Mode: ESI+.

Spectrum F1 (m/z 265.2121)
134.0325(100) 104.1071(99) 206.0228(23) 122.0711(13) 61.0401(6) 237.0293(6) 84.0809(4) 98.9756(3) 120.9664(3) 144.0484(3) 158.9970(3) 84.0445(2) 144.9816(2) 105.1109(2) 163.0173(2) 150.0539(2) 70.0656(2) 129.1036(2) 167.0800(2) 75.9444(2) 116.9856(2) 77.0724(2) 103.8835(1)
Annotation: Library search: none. Formula: undetermined. Small ions: 122.0711 C6H8N3+, 104.1071 C5H14NO+. Often a marker: 104.1071 (choline); isomers are possible. Observed at 0.3 min.

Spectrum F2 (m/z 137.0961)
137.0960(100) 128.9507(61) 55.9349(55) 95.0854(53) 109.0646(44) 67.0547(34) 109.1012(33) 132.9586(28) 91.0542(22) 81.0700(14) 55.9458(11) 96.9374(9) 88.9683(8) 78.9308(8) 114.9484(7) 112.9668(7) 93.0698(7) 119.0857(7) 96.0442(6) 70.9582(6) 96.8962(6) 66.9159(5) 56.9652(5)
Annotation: Ion formula C9H13O+; adduct and structure open. Observed at 3.9 min.
Peak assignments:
  67.0547 = C5H7+ (loss of C4H6O)
  81.0700 = C6H9+ (loss of C3H4O)
  91.0542 = C7H7+ (loss of C2H6O)
  93.0698 = C7H9+ (loss of C2H4O)
  95.0854 = C7H11+ (loss of C2H2O)
  109.0646 = C7H9O+ (loss of C2H4)
  109.1012 = C8H13+ (loss of CO)
  119.0857 = C9H11+ (loss of H2O)
  137.0960 = C9H13O+ (precursor)

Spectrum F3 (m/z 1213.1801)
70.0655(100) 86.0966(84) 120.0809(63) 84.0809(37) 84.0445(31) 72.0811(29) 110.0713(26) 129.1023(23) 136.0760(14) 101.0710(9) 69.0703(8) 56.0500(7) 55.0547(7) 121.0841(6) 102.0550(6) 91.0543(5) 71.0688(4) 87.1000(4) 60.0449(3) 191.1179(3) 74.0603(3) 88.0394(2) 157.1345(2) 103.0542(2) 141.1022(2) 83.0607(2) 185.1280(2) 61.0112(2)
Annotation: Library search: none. Formula: undetermined. Small ions: 136.0760 C8H10NO+, 129.1023 C6H13N2O+, 120.0809 C8H10N+, 110.0713 C5H8N3+, 102.0550 C4H8NO2+, 101.0710 C4H9N2O+, 86.0966 C5H12N+, 84.0809 C5H10N+, 84.0445 C4H6NO+, 72.0811 C4H10N+, 70.0655 C4H8N+, 69.0703 C5H9+, 56.0500 C3H6N+, 55.0547 C4H7+. Often a marker: 120.0809 (phenylalanine immonium), 110.0713 (histidine immonium), 86.0966 (leucine or isoleucine immonium); isomers are possible. Observed at 4.5 min.

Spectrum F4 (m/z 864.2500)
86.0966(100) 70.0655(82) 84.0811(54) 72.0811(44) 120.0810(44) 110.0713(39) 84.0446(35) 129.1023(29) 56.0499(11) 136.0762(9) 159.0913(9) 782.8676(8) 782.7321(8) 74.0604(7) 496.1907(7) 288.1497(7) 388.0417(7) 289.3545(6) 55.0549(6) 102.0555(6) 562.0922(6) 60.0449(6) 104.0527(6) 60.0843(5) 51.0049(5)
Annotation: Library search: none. Formula: undetermined. Small ions: 159.0913 C10H11N2+, 136.0762 C8H10NO+, 129.1023 C6H13N2O+, 120.0810 C8H10N+, 110.0713 C5H8N3+, 102.0555 C4H8NO2+, 86.0966 C5H12N+, 84.0811 C5H10N+, 84.0446 C4H6NO+, 74.0604 C3H8NO+, 72.0811 C4H10N+, 70.0655 C4H8N+, 60.0449 C2H6NO+, 56.0499 C3H6N+, 55.0549 C4H7+. Often a marker: 120.0810 (phenylalanine immonium), 110.0713 (histidine immonium), 86.0966 (leucine or isoleucine immonium); isomers are possible. Observed at 4.6 min.

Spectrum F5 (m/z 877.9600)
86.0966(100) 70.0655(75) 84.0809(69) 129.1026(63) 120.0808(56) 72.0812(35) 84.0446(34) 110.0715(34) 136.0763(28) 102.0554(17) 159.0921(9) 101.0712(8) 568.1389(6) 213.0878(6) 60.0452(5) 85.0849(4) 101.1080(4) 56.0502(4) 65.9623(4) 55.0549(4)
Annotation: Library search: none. Formula: undetermined. Small ions: 159.0921 C10H11N2+, 136.0763 C8H10NO+, 129.1026 C6H13N2O+, 120.0808 C8H10N+, 110.0715 C5H8N3+, 102.0554 C4H8NO2+, 101.0712 C4H9N2O+, 86.0966 C5H12N+, 84.0809 C5H10N+, 84.0446 C4H6NO+, 72.0812 C4H10N+, 70.0655 C4H8N+. Often a marker: 136.0763 (tyrosine immonium), 120.0808 (phenylalanine immonium), 110.0715 (histidine immonium); isomers are possible. Observed at 4.6 min.

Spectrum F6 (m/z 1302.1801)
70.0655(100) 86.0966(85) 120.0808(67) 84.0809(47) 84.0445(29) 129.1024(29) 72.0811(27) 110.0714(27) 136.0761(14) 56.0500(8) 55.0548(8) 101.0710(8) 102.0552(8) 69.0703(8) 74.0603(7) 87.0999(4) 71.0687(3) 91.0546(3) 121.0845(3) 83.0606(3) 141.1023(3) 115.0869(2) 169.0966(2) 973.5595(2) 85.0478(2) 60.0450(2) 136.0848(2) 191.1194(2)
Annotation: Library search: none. Formula: undetermined. Small ions: 136.0761 C8H10NO+, 129.1024 C6H13N2O+, 120.0808 C8H10N+, 110.0714 C5H8N3+, 102.0552 C4H8NO2+, 101.0710 C4H9N2O+, 86.0966 C5H12N+, 84.0809 C5H10N+, 84.0445 C4H6NO+, 74.0603 C3H8NO+, 72.0811 C4H10N+, 70.0655 C4H8N+, 69.0703 C5H9+, 56.0500 C3H6N+, 55.0548 C4H7+. Often a marker: 120.0808 (phenylalanine immonium), 110.0714 (histidine immonium), 86.0966 (leucine or isoleucine immonium); isomers are possible. Observed at 4.7 min.

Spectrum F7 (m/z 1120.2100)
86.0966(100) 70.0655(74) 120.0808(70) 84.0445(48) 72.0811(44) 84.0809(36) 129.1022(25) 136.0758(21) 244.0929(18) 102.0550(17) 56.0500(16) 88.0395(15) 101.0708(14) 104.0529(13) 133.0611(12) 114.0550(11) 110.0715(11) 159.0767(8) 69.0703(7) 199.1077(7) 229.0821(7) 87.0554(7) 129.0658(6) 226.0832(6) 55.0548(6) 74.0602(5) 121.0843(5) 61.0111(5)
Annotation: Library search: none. Formula: undetermined. Small ions: 159.0767 C6H11N2O3+, 136.0758 C8H10NO+, 129.1022 C6H13N2O+, 129.0658 C5H9N2O2+, 120.0808 C8H10N+, 114.0550 C5H8NO2+, 110.0715 C5H8N3+, 102.0550 C4H8NO2+, 101.0708 C4H9N2O+, 88.0395 C3H6NO2+, 87.0554 C3H7N2O+, 86.0966 C5H12N+, 84.0809 C5H10N+, 84.0445 C4H6NO+, 74.0602 C3H8NO+, 72.0811 C4H10N+, 70.0655 C4H8N+, 69.0703 C5H9+, 56.0500 C3H6N+, 55.0548 C4H7+. Often a marker: 136.0758 (tyrosine immonium), 120.0808 (phenylalanine immonium), 86.0966 (leucine or isoleucine immonium); isomers are possible. Observed at 4.8 min.

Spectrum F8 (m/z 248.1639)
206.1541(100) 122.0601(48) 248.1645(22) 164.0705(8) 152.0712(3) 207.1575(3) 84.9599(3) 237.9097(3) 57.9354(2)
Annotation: Ion C15H22NO2+, likely [M+H]+ of C15H21NO2; structure open. Observed at 5.0 min.
Peak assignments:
  122.0601 = C7H8NO+ (loss of C8H14O)
  164.0705 = C9H10NO2+ (loss of C6H12)
  206.1541 = C13H20NO+ (loss of C2H2O)
  248.1645 = C15H22NO2+ (precursor)

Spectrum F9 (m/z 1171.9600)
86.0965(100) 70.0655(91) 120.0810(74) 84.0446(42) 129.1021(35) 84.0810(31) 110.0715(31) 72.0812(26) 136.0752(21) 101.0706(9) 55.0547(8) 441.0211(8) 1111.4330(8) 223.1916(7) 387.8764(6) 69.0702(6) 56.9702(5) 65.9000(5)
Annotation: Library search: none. Formula: undetermined. Small ions: 129.1021 C6H13N2O+, 120.0810 C8H10N+, 110.0715 C5H8N3+, 101.0706 C4H9N2O+, 86.0965 C5H12N+, 84.0810 C5H10N+, 84.0446 C4H6NO+, 72.0812 C4H10N+, 70.0655 C4H8N+, 69.0702 C5H9+, 55.0547 C4H7+. Often a marker: 120.0810 (phenylalanine immonium), 110.0715 (histidine immonium), 86.0965 (leucine or isoleucine immonium); isomers are possible. Observed at 5.0 min.

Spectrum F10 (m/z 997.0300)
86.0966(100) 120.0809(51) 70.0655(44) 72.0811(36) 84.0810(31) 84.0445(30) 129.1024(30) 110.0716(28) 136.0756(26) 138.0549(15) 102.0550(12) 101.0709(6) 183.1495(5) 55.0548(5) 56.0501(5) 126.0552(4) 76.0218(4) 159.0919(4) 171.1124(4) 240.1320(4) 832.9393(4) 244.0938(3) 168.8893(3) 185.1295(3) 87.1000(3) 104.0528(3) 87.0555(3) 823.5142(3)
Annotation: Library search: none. Formula: undetermined. Small ions: 138.0549 C7H8NO2+, 136.0756 C8H10NO+, 129.1024 C6H13N2O+, 120.0809 C8H10N+, 102.0550 C4H8NO2+, 101.0709 C4H9N2O+, 86.0966 C5H12N+, 84.0810 C5H10N+, 84.0445 C4H6NO+, 72.0811 C4H10N+, 70.0655 C4H8N+. Often a marker: 136.0756 (tyrosine immonium), 120.0809 (phenylalanine immonium), 86.0966 (leucine or isoleucine immonium); isomers are possible. Observed at 5.0 min.

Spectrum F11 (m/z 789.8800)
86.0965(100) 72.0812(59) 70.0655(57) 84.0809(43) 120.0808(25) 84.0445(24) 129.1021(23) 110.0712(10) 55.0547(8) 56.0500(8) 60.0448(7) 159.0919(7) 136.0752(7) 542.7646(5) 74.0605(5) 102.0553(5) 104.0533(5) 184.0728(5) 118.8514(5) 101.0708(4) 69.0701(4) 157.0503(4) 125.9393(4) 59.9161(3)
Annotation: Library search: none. Formula: undetermined. Small ions: 159.0919 C10H11N2+, 120.0808 C8H10N+, 110.0712 C5H8N3+, 102.0553 C4H8NO2+, 86.0965 C5H12N+, 84.0809 C5H10N+, 84.0445 C4H6NO+, 74.0605 C3H8NO+, 72.0812 C4H10N+, 70.0655 C4H8N+, 60.0448 C2H6NO+, 56.0500 C3H6N+, 55.0547 C4H7+. Often a marker: 120.0808 (phenylalanine immonium), 84.0809 (lysine or pipecolate immonium), 84.0445 (glutamate or glutamine fragment); isomers are possible. Observed at 5.4 min.

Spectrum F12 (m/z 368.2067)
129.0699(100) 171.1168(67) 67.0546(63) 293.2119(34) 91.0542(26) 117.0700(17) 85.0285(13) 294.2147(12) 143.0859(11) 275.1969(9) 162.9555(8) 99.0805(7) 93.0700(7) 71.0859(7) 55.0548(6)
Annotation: Ion C19H30NO6+, likely [M+NH4]+ of C19H26O6; structure open. Observed at 5.7 min.
Peak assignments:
  55.0548 = C4H7+
  67.0546 = C5H7+
  71.0859 = C5H11+
  85.0285 = C4H5O2+
  91.0542 = C7H7+
  93.0700 = C7H9+
  99.0805 = C6H11O+
  117.0700 = C9H9+
  129.0699 = C10H9+
  143.0859 = C11H11+
  171.1168 = C13H15+ (loss of C6H15NO6)
  293.2119 = C18H29O3+ (loss of CHNO3)

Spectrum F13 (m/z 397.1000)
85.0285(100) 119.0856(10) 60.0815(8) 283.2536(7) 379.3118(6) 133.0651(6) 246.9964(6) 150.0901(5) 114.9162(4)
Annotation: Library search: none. Ranked ion formulas (unconfirmed): C16H21N4O4S2+ (score 0.46, explains 76%); C18H18N2NaO7+ (score 0.12, explains 69%). Small ions: 119.0856 C9H11+, 85.0285 C4H5O2+, 60.0815 C3H10N+. Often a marker: 85.0285 (the acylcarnitine marker); isomers are possible. Observed at 5.8 min.

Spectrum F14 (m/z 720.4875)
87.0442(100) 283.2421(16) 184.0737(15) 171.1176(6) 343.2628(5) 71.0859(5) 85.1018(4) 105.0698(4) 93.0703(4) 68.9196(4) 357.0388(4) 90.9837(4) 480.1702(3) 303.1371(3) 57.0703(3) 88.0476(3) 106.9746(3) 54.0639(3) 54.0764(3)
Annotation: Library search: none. Ranked ion formulas (unconfirmed): C37H70NO12+ (score 0.32, explains 75%). Small ions: 171.1176 C13H15+, 87.0442 C4H7O2+, 71.0859 C5H11+. Observed at 7.4 min.

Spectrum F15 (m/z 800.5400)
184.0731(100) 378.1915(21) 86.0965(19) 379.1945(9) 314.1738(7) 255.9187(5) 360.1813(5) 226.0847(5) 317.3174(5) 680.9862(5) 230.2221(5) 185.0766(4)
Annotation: Ion C43H79NO10P+, likely [M+H]+ of C43H78NO10P; structure open. Likely class: Glycerophospholipids. Observed at 8.3 min.
Peak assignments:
  86.0965 = C5H12N+
  184.0731 = C5H15NO4P+
  226.0847 = C7H17NO5P+
  314.1738 = C12H29NO6P+
  360.1813 = C20H26NO5+
  378.1915 = C20H28NO6+

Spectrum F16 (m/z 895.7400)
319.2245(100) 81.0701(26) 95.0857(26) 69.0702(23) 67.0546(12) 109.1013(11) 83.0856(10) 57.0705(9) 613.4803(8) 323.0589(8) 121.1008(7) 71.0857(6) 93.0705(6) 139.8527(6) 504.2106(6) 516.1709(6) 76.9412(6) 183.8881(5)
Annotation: Ion formula probably C55H100NaO7+. Observed at 9.3 min.
Peak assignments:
  57.0705 = C4H9+
  67.0546 = C5H7+
  69.0702 = C5H9+
  71.0857 = C5H11+
  81.0701 = C6H9+
  83.0856 = C6H11+
  93.0705 = C7H9+
  95.0857 = C7H11+
  109.1013 = C8H13+
  121.1008 = C9H13+
  319.2245 = C18H32NaO3+

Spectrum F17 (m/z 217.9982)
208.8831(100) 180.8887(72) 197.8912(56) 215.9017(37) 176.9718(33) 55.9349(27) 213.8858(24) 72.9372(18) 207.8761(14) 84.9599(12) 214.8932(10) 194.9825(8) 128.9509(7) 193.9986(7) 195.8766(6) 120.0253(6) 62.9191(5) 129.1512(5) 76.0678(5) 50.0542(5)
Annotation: Reads as inorganic or metal-containing ion. Observed at 12.2 min.

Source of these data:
Source: Mus musculus
Instrument: Q Exactive
Study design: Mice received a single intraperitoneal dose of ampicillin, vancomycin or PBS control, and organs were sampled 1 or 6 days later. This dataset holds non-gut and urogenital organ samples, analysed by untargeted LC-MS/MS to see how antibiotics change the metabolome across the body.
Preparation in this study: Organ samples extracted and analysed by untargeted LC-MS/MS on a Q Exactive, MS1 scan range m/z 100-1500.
This injection: sex: female; material: lung
Study: ABX 3D Mouse Plates 22-28
MassIVE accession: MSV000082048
